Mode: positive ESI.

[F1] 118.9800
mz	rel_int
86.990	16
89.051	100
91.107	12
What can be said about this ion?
Likely inorganic or metal-containing ion. This scan alone may not settle the call. It comes off at 614 s.

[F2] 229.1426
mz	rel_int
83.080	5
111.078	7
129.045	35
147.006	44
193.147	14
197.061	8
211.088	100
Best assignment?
Best ion formula, uncertain: C12H21O4+. This scan alone may not settle the call. Some main peaks are unassigned, so the spectrum may be mixed. It comes off at 614 s.

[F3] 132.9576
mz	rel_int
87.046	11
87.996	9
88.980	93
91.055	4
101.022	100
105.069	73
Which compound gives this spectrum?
Likely inorganic or metal-containing ion. This scan alone may not settle the call. It comes off at 614 s.

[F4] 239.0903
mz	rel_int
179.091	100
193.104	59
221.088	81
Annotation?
Best ion formula, uncertain: C12H15O5+. This scan alone may not settle the call. Some main peaks are unassigned, so the spectrum may be mixed. It comes off at 615 s.

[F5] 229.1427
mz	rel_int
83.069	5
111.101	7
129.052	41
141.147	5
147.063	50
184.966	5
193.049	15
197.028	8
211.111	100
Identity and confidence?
Ion formula C12H21O4+; adduct and structure open. This scan alone may not settle the call. Some main peaks are unassigned, so the spectrum may be mixed. It comes off at 615 s.

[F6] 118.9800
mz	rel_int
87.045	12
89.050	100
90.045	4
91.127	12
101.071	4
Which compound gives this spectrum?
Likely inorganic or metal-containing ion. This scan alone may not settle the call. It comes off at 615 s.

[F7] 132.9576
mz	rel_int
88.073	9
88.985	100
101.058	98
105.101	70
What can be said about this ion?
Likely inorganic or metal-containing ion. This scan alone may not settle the call. It comes off at 615 s.

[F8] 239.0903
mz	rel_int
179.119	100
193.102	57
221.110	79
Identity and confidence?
Best ion formula, uncertain: C12H15O5+. This scan alone may not settle the call. Some main peaks are unassigned, so the spectrum may be mixed. It comes off at 616 s.

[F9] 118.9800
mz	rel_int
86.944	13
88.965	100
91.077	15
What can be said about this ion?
Likely inorganic or metal-containing ion. It comes off at 616 s.

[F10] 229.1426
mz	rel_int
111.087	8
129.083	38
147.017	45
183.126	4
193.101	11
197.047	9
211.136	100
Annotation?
Best ion formula, uncertain: C12H21O4+. This scan alone may not settle the call. Some main peaks are unassigned, so the spectrum may be mixed. It comes off at 616 s.

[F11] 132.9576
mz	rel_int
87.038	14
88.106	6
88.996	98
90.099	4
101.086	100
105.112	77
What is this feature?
Likely inorganic or metal-containing ion. This scan alone may not settle the call. It comes off at 616 s.

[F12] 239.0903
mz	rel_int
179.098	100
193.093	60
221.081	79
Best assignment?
Best ion formula, uncertain: C12H15O5+. This scan alone may not settle the call. Some main peaks are unassigned, so the spectrum may be mixed. It comes off at 617 s.

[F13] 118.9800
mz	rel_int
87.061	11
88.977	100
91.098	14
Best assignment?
Likely inorganic or metal-containing ion. This scan alone may not settle the call. It comes off at 617 s.

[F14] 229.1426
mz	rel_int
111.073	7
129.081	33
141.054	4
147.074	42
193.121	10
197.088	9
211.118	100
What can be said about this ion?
Best ion formula, uncertain: C12H21O4+. This scan alone may not settle the call. Some main peaks are unassigned, so the spectrum may be mixed. It comes off at 617 s.

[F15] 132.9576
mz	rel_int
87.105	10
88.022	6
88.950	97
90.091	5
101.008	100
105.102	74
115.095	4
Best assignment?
Likely inorganic or metal-containing ion. This scan alone may not settle the call. It comes off at 617 s.

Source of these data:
Organism: Homo sapiens
Instrument: LTQ Orbitrap Velos (Thermo Scientific)
Preparation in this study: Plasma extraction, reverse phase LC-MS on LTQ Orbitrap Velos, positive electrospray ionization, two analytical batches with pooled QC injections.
Material: maternal plasma
Data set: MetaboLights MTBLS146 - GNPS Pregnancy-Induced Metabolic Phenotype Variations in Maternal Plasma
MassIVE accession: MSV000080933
